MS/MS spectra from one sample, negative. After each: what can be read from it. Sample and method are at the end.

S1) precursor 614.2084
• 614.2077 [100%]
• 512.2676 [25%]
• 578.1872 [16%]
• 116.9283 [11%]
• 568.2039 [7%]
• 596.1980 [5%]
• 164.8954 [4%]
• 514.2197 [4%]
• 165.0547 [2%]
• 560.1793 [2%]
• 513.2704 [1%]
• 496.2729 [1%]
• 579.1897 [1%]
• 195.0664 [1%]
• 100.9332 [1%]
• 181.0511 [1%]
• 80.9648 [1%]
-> Mass differences fit H2O to 596.1980, 2 H2O to 578.1872, CH2O2 to 568.2039. Retention time: 261 s. Energy setting: 30.

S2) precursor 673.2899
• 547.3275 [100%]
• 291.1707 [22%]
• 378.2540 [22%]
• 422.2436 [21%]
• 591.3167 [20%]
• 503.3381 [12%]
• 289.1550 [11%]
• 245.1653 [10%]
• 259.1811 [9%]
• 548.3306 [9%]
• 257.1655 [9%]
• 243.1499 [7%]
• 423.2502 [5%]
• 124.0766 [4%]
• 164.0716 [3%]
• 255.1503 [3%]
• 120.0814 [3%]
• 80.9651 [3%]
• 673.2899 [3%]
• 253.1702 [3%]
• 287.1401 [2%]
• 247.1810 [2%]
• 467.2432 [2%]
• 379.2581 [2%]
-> Candidate ion formulas, none certain: C33H45N4O9S- 0.22. Retention time: 261 s. Energy setting: 30.

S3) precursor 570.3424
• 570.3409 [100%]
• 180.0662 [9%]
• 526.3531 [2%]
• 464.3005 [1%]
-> [M-H]- of C33H49NO7; probably Tyr-CA, CC(CCC(=O)NC(Cc1ccc(O)cc1)C(=O)O)C1CCC2C3C(O)CC4CC(O)CCC4(C)C3CC(O)C12C or a near isomer. Likely class: Steroids and steroid derivatives. Retention time: 262 s. Energy setting: 30.
Assigned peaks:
  m/z 570.3409 C33H48NO7- (precursor)
  m/z 526.3531 C32H48NO5- loss of CO2
  m/z 464.3005 C26H42NO6-
  m/z 180.0662 C9H10NO3-
Ranked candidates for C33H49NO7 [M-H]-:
  Tyr-CA, CC(CCC(=O)NC(Cc1ccc(O)cc1)C(=O)O)C1CCC2C3C(O)CC4CC(O)CCC4(C)C3CC(O)C12C, p=0.10
  Tyr-aMCA, CC(CCC(=O)NC(Cc1ccc(O)cc1)C(=O)O)C1CCC2C3C(O)C(O)C4CC(O)CCC4(C)C3CCC12C (in silico), p=0.05
  CC(CCC(=O)NC(Cc1ccc(O)cc1)C(=O)O)C1C(O)CC2C3C(O)CC4CC(O)CCC4(C)C3CCC21C (in silico), p=0.03
  other, p=0.82

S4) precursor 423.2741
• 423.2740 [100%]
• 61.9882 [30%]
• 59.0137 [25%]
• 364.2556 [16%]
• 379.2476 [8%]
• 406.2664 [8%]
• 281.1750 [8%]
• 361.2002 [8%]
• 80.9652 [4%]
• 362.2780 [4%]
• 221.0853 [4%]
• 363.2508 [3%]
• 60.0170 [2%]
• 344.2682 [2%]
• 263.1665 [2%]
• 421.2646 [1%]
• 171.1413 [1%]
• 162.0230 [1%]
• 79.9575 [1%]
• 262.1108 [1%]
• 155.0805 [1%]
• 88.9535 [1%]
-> Ion formula C24H39O6-; adduct and structure open. A better scan would help confirm this. Retention time: 263 s. Energy setting: 30.

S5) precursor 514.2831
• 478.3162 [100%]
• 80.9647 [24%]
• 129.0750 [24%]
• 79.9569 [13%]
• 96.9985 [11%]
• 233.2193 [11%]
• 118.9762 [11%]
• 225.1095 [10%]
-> Best ion formula, uncertain: C26H44NO7S-. A better scan would help confirm this. Some main peaks are unassigned, so the spectrum may be mixed. Retention time: 263 s. Energy setting: 30.

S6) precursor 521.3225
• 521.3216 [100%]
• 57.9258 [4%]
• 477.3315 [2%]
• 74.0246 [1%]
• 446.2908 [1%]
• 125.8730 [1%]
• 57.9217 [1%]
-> Ion formula C28H45N2O7-; adduct and structure open. A better scan would help confirm this. Retention time: 263 s. Energy setting: 30.

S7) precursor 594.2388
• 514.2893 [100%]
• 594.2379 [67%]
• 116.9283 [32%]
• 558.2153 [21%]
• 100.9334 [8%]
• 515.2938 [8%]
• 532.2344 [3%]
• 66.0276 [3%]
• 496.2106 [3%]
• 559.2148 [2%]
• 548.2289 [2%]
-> Best ion formula, uncertain: C26H44NO10S2-. A better scan would help confirm this. Retention time: 263 s. Energy setting: 30.

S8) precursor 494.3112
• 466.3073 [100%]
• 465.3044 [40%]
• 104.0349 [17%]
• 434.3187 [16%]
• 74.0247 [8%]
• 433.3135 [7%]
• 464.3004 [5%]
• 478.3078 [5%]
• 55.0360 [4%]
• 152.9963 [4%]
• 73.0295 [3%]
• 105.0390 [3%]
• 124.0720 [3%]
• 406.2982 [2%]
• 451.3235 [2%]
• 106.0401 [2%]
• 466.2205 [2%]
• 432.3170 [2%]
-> Best ion formula, uncertain: C27H44NO7-. Some main peaks are unassigned, so the spectrum may be mixed. Retention time: 264 s. Energy setting: 30.

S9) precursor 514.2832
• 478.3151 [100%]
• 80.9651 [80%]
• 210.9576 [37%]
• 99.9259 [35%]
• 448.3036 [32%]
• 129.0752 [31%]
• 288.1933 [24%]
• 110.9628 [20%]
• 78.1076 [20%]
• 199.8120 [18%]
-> Best ion formula, uncertain: C26H44NO7S-. A better scan would help confirm this. Some main peaks are unassigned, so the spectrum may be mixed. Retention time: 264 s. Energy setting: 30.

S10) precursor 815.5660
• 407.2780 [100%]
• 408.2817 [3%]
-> Ion formula C48H79O10-; adduct and structure open. Retention time: 265 s. Energy setting: 30.

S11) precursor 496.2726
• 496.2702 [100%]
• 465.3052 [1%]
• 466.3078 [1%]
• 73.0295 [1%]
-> Best ion formula, uncertain: C26H42NO6S-. Another ion of the same compound would help confirm this. Retention time: 266 s. Energy setting: 30.

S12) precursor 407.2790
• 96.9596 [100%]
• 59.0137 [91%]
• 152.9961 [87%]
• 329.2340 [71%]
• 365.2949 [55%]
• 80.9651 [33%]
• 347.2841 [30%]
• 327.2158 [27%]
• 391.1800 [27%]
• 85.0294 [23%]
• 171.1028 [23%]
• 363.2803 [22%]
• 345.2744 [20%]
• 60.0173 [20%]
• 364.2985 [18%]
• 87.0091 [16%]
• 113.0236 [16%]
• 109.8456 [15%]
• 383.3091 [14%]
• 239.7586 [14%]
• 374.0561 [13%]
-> Ion formula C24H39O5-; adduct and structure open. A better scan would help confirm this. Some main peaks are unassigned, so the spectrum may be mixed. Retention time: 266 s. Energy setting: 30.

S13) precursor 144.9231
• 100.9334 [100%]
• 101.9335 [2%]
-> Likely inorganic or metal-containing ion. A better scan would help confirm this. Retention time: 267 s. Energy setting: 30.

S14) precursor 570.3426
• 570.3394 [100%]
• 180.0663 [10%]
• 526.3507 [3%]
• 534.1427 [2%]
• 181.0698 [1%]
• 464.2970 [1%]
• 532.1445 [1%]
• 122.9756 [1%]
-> [M-H]- of C33H49NO7; probably Tyr-CA, CC(CCC(=O)NC(Cc1ccc(O)cc1)C(=O)O)C1CCC2C3C(O)CC4CC(O)CCC4(C)C3CC(O)C12C or a near isomer. Likely class: Steroids and steroid derivatives. A better scan would help confirm this. Retention time: 267 s. Energy setting: 30.
Assigned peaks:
  m/z 570.3394 C33H48NO7- (precursor)
  m/z 180.0663 C9H10NO3-
Ranked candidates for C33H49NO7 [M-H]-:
  Tyr-CA, CC(CCC(=O)NC(Cc1ccc(O)cc1)C(=O)O)C1CCC2C3C(O)CC4CC(O)CCC4(C)C3CC(O)C12C, p=0.15
  Tyr-aMCA, CC(CCC(=O)NC(Cc1ccc(O)cc1)C(=O)O)C1CCC2C3C(O)C(O)C4CC(O)CCC4(C)C3CCC12C (in silico), p=0.03
  other, p=0.82

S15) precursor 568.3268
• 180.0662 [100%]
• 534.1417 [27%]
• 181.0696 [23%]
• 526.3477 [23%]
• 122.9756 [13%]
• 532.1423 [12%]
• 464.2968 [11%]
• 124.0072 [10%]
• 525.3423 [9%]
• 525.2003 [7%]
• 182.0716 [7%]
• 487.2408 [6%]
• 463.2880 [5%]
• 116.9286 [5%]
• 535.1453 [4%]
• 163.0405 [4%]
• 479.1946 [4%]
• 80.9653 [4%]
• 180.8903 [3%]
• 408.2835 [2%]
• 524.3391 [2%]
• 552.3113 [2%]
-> Likely formula C33H47NO7 ([M-H]-, ion C33H46NO7-). Retention time: 268 s. Energy setting: 30.

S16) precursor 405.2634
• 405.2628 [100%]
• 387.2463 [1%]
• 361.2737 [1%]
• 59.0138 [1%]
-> Likely formula C24H38O5 ([M-H]-, ion C24H37O5-). Retention time: 268 s. Energy setting: 30.

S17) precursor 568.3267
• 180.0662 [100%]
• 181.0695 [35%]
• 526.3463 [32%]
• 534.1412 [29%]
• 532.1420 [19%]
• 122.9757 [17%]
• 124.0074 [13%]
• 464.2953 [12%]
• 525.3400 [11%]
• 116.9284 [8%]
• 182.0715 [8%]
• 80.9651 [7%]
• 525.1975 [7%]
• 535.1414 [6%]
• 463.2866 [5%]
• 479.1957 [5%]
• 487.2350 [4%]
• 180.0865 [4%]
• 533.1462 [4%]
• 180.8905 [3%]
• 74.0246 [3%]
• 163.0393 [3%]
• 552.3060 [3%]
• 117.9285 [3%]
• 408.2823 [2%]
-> Likely formula C33H47NO7 ([M-H]-, ion C33H46NO7-). Some main peaks are unassigned, so the spectrum may be mixed. Retention time: 268 s. Energy setting: 30.

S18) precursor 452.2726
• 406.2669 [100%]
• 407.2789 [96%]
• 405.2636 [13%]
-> Ion formula C25H39O7-; adduct and structure open. Likely class: Steroids and steroid derivatives. What was isolated is the M+1 isotope of that ion. Retention time: 269 s. Energy setting: 30.

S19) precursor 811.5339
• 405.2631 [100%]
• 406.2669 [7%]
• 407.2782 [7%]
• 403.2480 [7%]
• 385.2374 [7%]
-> Best ion formula, uncertain: C48H75O10-. Likely class: Steroids and steroid derivatives. Retention time: 269 s. Energy setting: 30.
Assigned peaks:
  m/z 405.2631 C24H37O5-
  m/z 403.2480 C24H35O5-
  m/z 385.2374 C24H33O4-

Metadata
Source: Mus musculus
Acquired on: Thermo Orbitrap Exploris 120
Time: 8 weeks
Strain: C57BL/6J
Material: ileal contents
Dose: 0 mg/kg
Extract: 80% methanol-water
Treatment: saline control (gavage)
Dataset: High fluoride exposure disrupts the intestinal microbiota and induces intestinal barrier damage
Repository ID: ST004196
